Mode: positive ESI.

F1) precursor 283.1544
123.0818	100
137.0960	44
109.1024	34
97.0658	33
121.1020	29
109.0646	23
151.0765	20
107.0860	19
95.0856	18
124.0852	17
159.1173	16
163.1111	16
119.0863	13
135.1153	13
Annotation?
[M+H]+ of C15H22O5, probably artemisinin, CC1CCC2C(C)C(=O)OC3OC4(C)CCC1C32OO4. Retention 664 s.
Candidates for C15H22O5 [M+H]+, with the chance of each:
  artemisinin, CC1CCC2C(C)C(=O)OC3OC4(C)CCC1C32OO4 (72%)
  CC1CCC2CC(=O)OC3(C)OC4(C)CCC1C23OO4 (5%)
  CC1CCC23OOC(C)(O2)C2OC3(C1)C(C)C(=O)C2C (4%)
  CC1COC2OC3(C)CCC4C(C)C(=O)CC1C24OO3 (3%)
  other (16%)
Annotated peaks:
  95.0856 C7H11+
  97.0658 C6H9O+
  107.0860 C8H11+
  109.0646 C7H9O+
  109.1024 C8H13+
  119.0863 C9H11+
  151.0765 C9H11O2+
  159.1173 C12H15+

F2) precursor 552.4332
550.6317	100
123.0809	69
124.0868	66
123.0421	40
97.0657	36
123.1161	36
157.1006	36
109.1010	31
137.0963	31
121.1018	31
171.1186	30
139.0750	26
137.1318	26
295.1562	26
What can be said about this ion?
Low-mass fragments fit 124.0868 C6H10N3+, 109.1010 C8H13+, 97.0657 C6H9O+. Retention 666 s.

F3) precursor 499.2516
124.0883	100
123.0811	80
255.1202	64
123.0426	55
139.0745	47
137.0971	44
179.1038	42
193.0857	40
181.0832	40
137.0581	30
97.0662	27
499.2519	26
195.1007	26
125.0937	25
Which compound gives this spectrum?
Ion formula probably C23H40NaO10+. Retention 669 s.
Annotated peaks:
  193.0857 C11H13O3+
  499.2519 C23H40NaO10+ precursor

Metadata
Source given for the study: Homo sapiens
Instrument: maXis
Preparation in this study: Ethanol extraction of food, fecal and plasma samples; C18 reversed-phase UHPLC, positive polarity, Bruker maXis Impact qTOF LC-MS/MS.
Extract: ethanol
Method: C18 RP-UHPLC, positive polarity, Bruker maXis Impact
Data set: CIAO C18-LC-MS/MS Positive Polarity
